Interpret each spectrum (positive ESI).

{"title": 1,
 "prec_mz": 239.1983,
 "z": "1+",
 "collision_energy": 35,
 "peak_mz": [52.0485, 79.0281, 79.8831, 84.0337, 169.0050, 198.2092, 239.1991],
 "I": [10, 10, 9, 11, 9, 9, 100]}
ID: Ion formula probably C13H28NaO2+. This ion alone may not settle the call. tR 338 s.

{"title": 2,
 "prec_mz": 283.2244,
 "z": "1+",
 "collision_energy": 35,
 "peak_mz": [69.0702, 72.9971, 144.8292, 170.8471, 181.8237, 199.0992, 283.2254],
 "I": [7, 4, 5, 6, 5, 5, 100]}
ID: The ion is C15H32NaO3+. This ion alone may not settle the call. tR 338 s.

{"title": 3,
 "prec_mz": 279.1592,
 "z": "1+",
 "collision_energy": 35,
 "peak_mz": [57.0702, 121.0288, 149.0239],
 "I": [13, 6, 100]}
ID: Likely Dibutyl phthalate, CCCCOC(=O)c1ccccc1C(=O)OCCCC or a close isomer (C16H22O4, [M+H]+). Likely class: Benzene and substituted derivatives. tR 338 s.
Peak assignments: 149.0239 C8H5O3+; 121.0288 C7H5O2+; 57.0702 C4H9+
Possible structures for C16H22O4 [M+H]+ (probability): Dibutyl phthalate, CCCCOC(=O)c1ccccc1C(=O)OCCCC (0.82); Diisobutyl phthalate, CC(C)COC(=O)c1ccccc1C(=O)OCC(C)C (0.06); none of these (0.12)

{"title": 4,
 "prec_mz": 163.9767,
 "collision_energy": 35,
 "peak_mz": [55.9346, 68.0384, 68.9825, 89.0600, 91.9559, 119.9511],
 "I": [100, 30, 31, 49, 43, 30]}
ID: Likely inorganic or metal-containing ion. tR 338 s.

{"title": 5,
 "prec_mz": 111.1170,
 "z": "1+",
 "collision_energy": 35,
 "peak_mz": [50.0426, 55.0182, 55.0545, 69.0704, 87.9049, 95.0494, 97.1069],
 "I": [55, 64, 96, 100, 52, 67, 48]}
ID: The ion is C8H15+. tR 339 s.

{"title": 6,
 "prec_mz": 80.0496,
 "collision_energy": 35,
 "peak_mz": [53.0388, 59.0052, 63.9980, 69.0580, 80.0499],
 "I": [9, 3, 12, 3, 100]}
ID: Ion formula probably C5H6N+. tR 339 s.

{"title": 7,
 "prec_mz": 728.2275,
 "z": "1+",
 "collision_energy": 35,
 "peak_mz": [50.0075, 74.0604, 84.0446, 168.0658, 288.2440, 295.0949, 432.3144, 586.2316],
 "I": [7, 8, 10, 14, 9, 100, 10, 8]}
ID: Ion C30H34N9O13+, likely [M+H]+ of C30H33N9O13; structure open. Likely class: Carboxylic acids and derivatives. This scan alone may not settle the call. tR 339 s.
Peak assignments: 295.0949 C14H11N6O2+; 168.0658 C8H10NO3+; 84.0446 C4H6NO+; 74.0604 C3H8NO+
Possible structures for C30H33N9O13 [M+H]+ (probability): Nc1nc2ncc(CN(C=O)c3ccc(C(=O)NC(CCC(=O)NC(CCC(=O)NC(CCC(=O)O)C(=O)O)C(=O)O)C(=O)O)cc3)nc2c(=O)[nH]1 (0.11); none of these (0.89)

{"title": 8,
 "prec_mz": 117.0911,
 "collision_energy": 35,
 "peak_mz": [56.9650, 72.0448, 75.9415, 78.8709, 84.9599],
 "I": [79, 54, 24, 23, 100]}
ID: Ion C6H13O2+, likely [M+H]+ of C6H12O2; structure open. Much of the strong signal is not assigned to this ion. The spectrum may be mixed. tR 339 s.

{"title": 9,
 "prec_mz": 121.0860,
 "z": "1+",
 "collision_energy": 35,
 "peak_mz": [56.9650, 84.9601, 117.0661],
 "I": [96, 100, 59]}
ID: Ion formula probably C5H13O3+. Much of the strong signal is not assigned to this ion. The spectrum may be mixed. tR 339 s.

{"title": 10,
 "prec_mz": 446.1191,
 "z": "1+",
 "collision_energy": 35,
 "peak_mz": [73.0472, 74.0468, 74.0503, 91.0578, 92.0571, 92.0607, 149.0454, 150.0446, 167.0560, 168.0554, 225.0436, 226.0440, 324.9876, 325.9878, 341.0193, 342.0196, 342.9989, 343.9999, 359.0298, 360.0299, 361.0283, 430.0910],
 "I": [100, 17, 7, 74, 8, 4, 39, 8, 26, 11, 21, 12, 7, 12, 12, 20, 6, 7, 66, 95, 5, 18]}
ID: Likely siloxane background ion. tR 340 s.

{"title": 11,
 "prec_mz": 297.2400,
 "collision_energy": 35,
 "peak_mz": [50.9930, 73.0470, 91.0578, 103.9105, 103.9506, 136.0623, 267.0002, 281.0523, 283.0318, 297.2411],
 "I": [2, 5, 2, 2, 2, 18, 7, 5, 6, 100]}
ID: The ion is C16H34NaO3+. This ion alone may not settle the call. tR 340 s.

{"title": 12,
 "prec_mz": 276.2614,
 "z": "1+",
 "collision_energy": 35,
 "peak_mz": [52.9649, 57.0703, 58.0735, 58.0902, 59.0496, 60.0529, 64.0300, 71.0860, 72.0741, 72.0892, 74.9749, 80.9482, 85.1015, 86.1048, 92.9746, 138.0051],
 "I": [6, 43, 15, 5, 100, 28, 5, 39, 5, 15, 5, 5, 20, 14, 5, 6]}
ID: Ion C16H35O3+, likely [M+H]+ of C16H34O3; structure open. What was isolated is the M+1 isotope of that ion. tR 340 s.

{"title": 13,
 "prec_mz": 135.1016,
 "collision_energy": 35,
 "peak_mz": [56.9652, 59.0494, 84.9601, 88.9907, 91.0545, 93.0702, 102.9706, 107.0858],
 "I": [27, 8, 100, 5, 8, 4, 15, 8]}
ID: Ion formula probably C6H15O3+. Much of the strong signal is not assigned to this ion. The spectrum may be mixed. tR 341 s.

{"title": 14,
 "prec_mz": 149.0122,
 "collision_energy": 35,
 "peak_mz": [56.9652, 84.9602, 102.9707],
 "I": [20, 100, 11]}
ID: Probably not a sample metabolite as such: calcium adduct ion, CaC3H9O4+. The spectrum may be mixed. tR 341 s.

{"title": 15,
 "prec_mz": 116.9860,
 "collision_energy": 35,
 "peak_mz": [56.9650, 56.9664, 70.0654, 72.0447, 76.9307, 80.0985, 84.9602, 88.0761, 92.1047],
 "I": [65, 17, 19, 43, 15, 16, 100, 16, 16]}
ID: Likely inorganic or metal-containing ion. This scan alone may not settle the call. tR 341 s.

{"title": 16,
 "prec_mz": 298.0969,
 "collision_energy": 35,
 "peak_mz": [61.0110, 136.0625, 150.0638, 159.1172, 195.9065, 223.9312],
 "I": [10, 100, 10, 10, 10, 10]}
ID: [M+H]+ of C11H15N5O3S; a weak lead is 5'-methylthioadenosine, CSCC1OC(n2cnc3c(N)ncnc32)C(O)C1O or something close to it. The spectrum may be mixed. tR 342 s.
Peak assignments: 136.0625 C5H6N5+; 61.0110 C2H5S+
Possible structures for C11H15N5O3S [M+H]+ (probability): 5'-methylthioadenosine, CSCC1OC(n2cnc3c(N)ncnc32)C(O)C1O (0.30); none of these (0.70)

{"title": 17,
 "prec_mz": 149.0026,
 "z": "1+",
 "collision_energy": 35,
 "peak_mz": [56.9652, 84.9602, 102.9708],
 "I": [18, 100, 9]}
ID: Probably not a sample metabolite as such: calcium adduct ion, CaC5H5N2O+. The spectrum may be mixed. tR 342 s.

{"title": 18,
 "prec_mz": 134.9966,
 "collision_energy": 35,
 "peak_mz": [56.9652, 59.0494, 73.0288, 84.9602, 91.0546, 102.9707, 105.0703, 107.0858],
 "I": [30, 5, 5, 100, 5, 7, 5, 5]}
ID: Likely inorganic or metal-containing ion. The spectrum may be mixed. tR 342 s.

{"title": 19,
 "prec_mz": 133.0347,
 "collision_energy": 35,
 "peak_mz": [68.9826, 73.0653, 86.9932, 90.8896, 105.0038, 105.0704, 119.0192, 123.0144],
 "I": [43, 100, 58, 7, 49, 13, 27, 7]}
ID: Probably not a sample metabolite as such: magnesium adduct ion, MgC3H9O4+. The spectrum may be mixed. tR 342 s.

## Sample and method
Source: Vibrio cholerae
Acquired on: Thermo Fusion Orbitrap
Material: bacterial cells
Strain: N16961 background
Method: rp pos
Sample: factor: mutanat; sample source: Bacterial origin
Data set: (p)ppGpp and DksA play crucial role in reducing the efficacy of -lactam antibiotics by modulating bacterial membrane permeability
